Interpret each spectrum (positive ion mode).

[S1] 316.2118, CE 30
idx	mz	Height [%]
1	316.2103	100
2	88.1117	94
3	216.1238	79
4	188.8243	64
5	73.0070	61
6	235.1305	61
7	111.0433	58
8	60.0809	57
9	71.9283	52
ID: Best ion formula, uncertain: C16H30NO5+. A better scan would help confirm this. (p = 0.84) The spectrum may be mixed. RT = 5.6 min.
Assigned peaks: 316.2103 = precursor; 111.0433 = C6H7O2+; 88.1117 = C5H14N+; 60.0809 = C3H10N+

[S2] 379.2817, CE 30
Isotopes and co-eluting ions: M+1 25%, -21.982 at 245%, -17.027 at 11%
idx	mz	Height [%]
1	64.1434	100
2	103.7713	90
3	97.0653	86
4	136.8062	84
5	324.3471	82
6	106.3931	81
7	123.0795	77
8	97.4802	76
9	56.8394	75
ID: Ion formula C21H40NaO4+; adduct and structure open. Another ion of the same compound would help confirm this. Much of the strong signal is not assigned to this ion. RT = 5.5 min

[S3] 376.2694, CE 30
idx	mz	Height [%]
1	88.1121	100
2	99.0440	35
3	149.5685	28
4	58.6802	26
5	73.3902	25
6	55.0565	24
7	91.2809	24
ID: Best ion formula, uncertain: C19H38NO6+. A better scan would help confirm this. (p = 0.89) The spectrum may be mixed. RT = 5.5 min.
Assigned peaks: 99.0440 = C5H7O2+; 88.1121 = C5H14N+

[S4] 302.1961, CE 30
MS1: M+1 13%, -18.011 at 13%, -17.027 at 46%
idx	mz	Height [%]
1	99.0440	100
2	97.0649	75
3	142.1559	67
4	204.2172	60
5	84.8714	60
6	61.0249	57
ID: Best ion formula, uncertain: C15H28NO5+. Much of the strong signal is not assigned to this ion. RT = 5.5 min

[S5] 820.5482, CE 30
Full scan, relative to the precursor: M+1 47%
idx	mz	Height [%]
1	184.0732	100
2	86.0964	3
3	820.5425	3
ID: Probably PC 38:7;O, C46H78NO9P, as [M+H]+. (p = 0.89). RT = 5.5 min.
Assigned peaks: 820.5425 = precursor; 184.0732 = C5H15NO4P+

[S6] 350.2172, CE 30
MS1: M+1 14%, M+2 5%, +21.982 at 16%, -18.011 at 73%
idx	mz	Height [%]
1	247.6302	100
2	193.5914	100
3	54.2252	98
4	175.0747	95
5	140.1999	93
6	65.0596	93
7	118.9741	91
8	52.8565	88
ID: Best ion formula, uncertain: C16H32NO7+. Another ion of the same compound would help confirm this. Much of the strong signal is not assigned to this ion. RT = 5.5 min

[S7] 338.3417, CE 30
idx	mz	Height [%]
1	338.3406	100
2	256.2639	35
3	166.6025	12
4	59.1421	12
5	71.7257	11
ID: Ion formula C22H44NO+; adduct and structure open. A better scan would help confirm this. (p = 0.96) The spectrum may be mixed. RT = 5.5 min.
Candidates for C22H43NO [M+H]+, with the chance of each: 0.16 N-cyclohexylhexadecanamide, CCCCCCCCCCCCCCCC(=O)NC1CCCCC1; 0.84 other
Assigned peaks: 338.3406 = precursor; 256.2639 = C16H34NO+ (C6H10 lost)

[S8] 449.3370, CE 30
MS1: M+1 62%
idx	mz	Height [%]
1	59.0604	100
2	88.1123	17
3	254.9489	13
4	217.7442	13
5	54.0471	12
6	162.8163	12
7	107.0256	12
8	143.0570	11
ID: Best ion formula, uncertain: C26H45N2O4+. A better scan would help confirm this. (p = 0.86). RT = 5.5 min.
Assigned peaks: 88.1123 = C5H14N+; 59.0604 = C2H7N2+

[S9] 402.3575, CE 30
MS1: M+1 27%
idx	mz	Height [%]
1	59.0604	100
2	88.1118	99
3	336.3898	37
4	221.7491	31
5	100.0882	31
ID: Best ion formula, uncertain: C23H48NO4+. A better scan would help confirm this. Much of the strong signal is not assigned to this ion. RT = 5.5 min

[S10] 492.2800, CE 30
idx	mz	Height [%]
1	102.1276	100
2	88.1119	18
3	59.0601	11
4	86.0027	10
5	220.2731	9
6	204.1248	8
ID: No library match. No formula scored well. Small ions: 102.1276 C6H16N+, 88.1119 C5H14N+, 59.0601 C2H7N2+. The spectrum may be mixed. RT = 5.5 min

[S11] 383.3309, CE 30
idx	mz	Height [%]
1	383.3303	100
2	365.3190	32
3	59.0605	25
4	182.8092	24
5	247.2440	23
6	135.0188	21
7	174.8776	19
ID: Ion formula C27H43O+; adduct and structure open. A better scan would help confirm this. The spectrum may be mixed. RT = 5.5 min

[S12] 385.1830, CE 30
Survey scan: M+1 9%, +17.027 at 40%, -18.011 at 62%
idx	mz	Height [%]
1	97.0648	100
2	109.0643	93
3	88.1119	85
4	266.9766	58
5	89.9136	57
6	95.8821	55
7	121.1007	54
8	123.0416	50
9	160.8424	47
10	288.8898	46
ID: Best ion formula, uncertain: C17H30NaO8+. Another ion of the same compound would help confirm this. RT = 5.5 min

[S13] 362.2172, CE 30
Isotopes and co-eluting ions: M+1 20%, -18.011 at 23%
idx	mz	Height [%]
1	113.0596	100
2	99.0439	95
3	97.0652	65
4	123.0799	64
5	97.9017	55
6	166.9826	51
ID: Best ion formula, uncertain: C17H32NO7+. (p = 0.65). RT = 5.5 min.
Assigned peaks: 123.0799 = C8H11O+; 113.0596 = C6H9O2+; 99.0439 = C5H7O2+; 97.0652 = C6H9O+

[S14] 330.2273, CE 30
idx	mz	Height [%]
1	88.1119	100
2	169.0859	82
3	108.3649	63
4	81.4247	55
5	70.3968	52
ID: Best ion formula, uncertain: C17H32NO5+. A better scan would help confirm this. (p = 0.88) The spectrum may be mixed. RT = 5.5 min.
Candidates for C17H28O5 [M+NH4]+, with the chance of each: 0.21 Arteether, CCOC1OC2OC3(C)CCC4C(C)CCC(C1C)C24OO3; 0.79 other
Assigned peaks: 169.0859 = C9H13O3+; 88.1119 = C5H14N+

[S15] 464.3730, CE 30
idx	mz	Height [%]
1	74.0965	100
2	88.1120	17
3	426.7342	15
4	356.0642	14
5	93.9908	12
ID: Best ion formula, uncertain: C28H50NO4+. (p = 0.72) The spectrum may be mixed. RT = 5.5 min.
Assigned peaks: 88.1120 = C5H14N+; 74.0965 = C4H12N+

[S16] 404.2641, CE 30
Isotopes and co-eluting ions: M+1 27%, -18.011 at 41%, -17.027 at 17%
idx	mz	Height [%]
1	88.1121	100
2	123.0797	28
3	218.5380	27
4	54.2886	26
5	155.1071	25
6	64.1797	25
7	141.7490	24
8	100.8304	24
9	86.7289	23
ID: Best ion formula, uncertain: C20H38NO7+. (p = 0.52). RT = 5.5 min.
Assigned peaks: 155.1071 = C9H15O2+; 123.0797 = C8H11O+; 88.1121 = C5H14N+

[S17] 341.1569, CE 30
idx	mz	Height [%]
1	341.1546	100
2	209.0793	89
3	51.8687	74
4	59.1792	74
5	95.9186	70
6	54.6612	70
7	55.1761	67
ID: Best ion formula, uncertain: C15H26NaO7+. Another ion of the same compound would help confirm this. Much of the strong signal is not assigned to this ion. The spectrum may be mixed. RT = 5.5 min

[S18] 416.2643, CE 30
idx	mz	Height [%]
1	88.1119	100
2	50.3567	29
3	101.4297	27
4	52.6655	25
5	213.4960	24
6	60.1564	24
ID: Best ion formula, uncertain: C21H38NO7+. Another ion of the same compound would help confirm this. Much of the strong signal is not assigned to this ion. The spectrum may be mixed. RT = 5.6 min

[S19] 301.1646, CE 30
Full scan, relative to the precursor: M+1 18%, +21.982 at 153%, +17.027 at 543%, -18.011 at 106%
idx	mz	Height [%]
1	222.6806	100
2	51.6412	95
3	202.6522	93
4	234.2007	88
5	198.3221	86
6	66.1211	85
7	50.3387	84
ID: Ion formula C15H25O6+; adduct and structure open. Another ion of the same compound would help confirm this. Much of the strong signal is not assigned to this ion. RT = 5.5 min

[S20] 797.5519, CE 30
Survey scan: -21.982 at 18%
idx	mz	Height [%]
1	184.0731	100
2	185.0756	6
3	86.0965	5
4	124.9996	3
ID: Probably PC 36:5;O, C44H78NO9P, as [M+H]+. What was isolated is the M+1 isotope of that ion. (p = 0.80). RT = 5.5 min

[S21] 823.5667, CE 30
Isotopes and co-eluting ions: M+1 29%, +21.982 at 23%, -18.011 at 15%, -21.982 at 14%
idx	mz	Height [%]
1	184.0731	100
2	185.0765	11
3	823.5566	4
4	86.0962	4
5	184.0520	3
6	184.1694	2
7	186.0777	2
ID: Probably PC 38:6;O, C46H80NO9P, as [M+H]+. What was isolated is the M+1 isotope of that ion. (p = 0.83). RT = 5.5 min

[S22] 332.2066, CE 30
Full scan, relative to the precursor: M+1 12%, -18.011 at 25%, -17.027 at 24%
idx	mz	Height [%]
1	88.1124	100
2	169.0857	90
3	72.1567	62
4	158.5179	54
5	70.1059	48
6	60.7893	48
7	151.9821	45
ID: Ion formula C16H30NO6+; adduct and structure open. A better scan would help confirm this. Much of the strong signal is not assigned to this ion. RT = 5.5 min

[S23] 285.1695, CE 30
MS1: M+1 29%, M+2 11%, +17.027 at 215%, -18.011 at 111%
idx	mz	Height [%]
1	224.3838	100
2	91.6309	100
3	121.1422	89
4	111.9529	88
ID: Best ion formula, uncertain: C15H25O5+. Another ion of the same compound would help confirm this. Much of the strong signal is not assigned to this ion. RT = 5.5 min

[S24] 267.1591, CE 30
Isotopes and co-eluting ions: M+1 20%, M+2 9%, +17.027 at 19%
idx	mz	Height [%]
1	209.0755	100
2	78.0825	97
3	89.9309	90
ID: Ion formula C15H23O4+; adduct and structure open. A better scan would help confirm this. Much of the strong signal is not assigned to this ion. RT = 5.5 min

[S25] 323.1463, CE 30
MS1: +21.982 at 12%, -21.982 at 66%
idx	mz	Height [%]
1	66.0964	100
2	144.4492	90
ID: Ion formula C15H24NaO6+; adduct and structure open. Another ion of the same compound would help confirm this. Much of the strong signal is not assigned to this ion. RT = 5.5 min

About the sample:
Species: Caenorhabditis elegans
Mass spectrometer: Thermo Orbitrap ID-X Tribrid
Genotype: osm-8(dr170) mutant
Material: whole worms (day 1 adults)
Medium: NGM plates with OP50, 51 mM NaCl
Time: day 1 adult
Method: positive mode lipidomics, C18
This injection: sample source: C.Elegans tissue
Data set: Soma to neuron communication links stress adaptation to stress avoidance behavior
